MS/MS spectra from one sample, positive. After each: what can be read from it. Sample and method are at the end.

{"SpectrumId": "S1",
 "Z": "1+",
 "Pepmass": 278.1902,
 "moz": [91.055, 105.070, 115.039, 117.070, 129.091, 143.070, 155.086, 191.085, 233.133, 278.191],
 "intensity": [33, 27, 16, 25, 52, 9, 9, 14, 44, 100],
 "assignment": ["C7H7+", "C8H9+", "", "C9H9+", "", "", "C12H11+", "C15H11+ (C5H13N lost)", "C18H17+ (C2H7N lost)", "C20H24N+ (precursor)"]}
ID: Ion formula C20H24N+; adduct and structure open. Estimated probability 1.00. tR 7.6 min.

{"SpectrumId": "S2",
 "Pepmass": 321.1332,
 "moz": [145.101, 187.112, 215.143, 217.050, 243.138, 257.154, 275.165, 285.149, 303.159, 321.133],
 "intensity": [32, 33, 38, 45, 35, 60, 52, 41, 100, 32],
 "assignment": ["C11H13+", "C13H15O+", "C15H19O+", "C12H9O4+", "C16H19O2+ (CH2O4 lost)", "", "", "", "", "C17H21O6+ (precursor)"]}
ID: Likely formula C17H20O6 ([M+H]+, ion C17H21O6+). Estimated probability 0.82. tR 7.7 min.

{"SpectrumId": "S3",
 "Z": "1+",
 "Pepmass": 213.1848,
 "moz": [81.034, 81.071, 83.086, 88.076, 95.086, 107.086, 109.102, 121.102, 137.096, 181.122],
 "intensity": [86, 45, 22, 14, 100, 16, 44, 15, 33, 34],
 "assignment": ["C5H5O+", "C6H9+", "C6H11+", "", "C7H11+", "C8H11+", "C8H13+", "", "", ""]}
ID: Likely formula C13H24O2 ([M+H]+, ion C13H25O2+). Estimated probability 0.73. tR 8.0 min.

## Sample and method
Source given for the study: environmental samples
Instrument: Q Exactive
Study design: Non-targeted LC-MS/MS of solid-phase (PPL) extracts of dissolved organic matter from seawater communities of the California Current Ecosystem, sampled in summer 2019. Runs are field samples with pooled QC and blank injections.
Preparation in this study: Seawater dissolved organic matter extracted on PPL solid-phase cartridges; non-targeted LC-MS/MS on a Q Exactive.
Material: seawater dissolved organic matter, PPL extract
Extract: PPL solid-phase extraction
Setting: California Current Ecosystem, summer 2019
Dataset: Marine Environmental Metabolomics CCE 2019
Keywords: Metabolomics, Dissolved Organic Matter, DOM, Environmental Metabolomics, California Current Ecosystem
